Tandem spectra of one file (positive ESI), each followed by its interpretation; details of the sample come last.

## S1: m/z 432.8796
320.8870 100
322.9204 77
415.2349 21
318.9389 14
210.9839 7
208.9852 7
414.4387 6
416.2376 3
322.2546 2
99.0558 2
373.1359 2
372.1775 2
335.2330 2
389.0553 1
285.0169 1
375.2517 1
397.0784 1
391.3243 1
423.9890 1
Likely inorganic or metal-containing ion. (p = 0.80). Eluted at 4809 s.

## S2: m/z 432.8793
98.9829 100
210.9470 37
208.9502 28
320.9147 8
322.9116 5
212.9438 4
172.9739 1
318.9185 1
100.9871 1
Likely inorganic or metal-containing ion. (p = 0.80). Eluted at 4746 s.

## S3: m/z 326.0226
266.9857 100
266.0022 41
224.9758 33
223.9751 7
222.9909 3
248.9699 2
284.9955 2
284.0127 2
Likely inorganic or metal-containing ion. (p = 0.80). Eluted at 4823 s.

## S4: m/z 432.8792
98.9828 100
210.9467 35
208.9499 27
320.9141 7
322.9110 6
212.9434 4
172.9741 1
Likely inorganic or metal-containing ion. (p = 0.80). Eluted at 4682 s.

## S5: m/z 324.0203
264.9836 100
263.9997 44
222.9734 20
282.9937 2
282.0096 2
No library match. Candidate ion formulas, none certain: C10H14NO7S2+ (100% of fragment height). Precursor loses C2H4O2 to 263.9997. Eluted at 4838 s.

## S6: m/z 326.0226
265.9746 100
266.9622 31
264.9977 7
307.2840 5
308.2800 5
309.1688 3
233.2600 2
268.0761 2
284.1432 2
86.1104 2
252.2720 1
Likely inorganic or metal-containing ion. A better scan would help confirm this. (p = 0.78). Eluted at 4762 s.

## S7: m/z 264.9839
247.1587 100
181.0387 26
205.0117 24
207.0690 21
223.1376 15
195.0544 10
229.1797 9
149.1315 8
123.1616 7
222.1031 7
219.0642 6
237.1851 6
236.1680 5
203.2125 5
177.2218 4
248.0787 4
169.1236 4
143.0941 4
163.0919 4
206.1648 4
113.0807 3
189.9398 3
Likely inorganic or metal-containing ion. A better scan would help confirm this. (p = 0.78). Eluted at 4723 s.

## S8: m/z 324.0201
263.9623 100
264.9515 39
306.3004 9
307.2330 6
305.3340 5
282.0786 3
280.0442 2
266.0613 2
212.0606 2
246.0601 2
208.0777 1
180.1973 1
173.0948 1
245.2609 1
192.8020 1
Likely inorganic or metal-containing ion. (p = 0.80). Eluted at 4717 s.

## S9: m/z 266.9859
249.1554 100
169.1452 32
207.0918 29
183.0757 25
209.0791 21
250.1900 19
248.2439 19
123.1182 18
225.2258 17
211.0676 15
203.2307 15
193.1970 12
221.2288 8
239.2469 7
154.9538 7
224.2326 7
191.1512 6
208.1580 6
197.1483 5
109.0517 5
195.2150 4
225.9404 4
Likely inorganic or metal-containing ion. A better scan would help confirm this. (p = 0.78). Eluted at 4669 s.

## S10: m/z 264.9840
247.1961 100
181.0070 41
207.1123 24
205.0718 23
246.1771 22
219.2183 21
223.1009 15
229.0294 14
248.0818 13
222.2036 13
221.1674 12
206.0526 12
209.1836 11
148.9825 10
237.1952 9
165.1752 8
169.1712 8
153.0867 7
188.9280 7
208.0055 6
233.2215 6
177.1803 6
Likely inorganic or metal-containing ion. A better scan would help confirm this. (p = 0.78). Eluted at 4847 s.

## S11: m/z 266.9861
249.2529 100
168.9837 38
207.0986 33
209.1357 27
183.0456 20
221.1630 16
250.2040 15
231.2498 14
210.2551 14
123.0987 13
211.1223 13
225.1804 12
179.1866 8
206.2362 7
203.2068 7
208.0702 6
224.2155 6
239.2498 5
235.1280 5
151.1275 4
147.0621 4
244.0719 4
Likely inorganic or metal-containing ion. A better scan would help confirm this. (p = 0.78). Eluted at 4793 s.

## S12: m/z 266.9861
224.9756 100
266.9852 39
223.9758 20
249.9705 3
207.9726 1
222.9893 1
Likely inorganic or metal-containing ion. (p = 0.80). Eluted at 4730 s.

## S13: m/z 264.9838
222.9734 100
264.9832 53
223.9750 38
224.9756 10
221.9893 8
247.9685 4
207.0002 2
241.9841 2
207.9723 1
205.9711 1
Likely inorganic or metal-containing ion. (p = 0.80). Eluted at 4660 s.

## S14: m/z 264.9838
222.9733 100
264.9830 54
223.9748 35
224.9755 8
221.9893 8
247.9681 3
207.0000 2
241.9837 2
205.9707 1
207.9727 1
Likely inorganic or metal-containing ion. (p = 0.80). Eluted at 4785 s.

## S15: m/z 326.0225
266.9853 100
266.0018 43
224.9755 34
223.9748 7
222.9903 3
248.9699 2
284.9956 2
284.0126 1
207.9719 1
Likely inorganic or metal-containing ion. (p = 0.80). Eluted at 4699 s.

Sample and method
Source: Homo sapiens
Mass spectrometer: LTQ Orbitrap Velos
Preparation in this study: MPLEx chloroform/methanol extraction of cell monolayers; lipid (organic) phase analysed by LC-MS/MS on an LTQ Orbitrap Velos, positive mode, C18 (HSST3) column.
Strain: Calu-3
Time: 48 h
Material: cultured lung cells, lipid extract
Method: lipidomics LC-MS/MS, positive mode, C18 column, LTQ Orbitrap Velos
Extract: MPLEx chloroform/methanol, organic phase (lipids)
Treatment: pandemic H1N1 influenza virus (Cal04)
Title: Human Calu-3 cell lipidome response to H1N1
Keywords: omics, lipidomics, H7N9
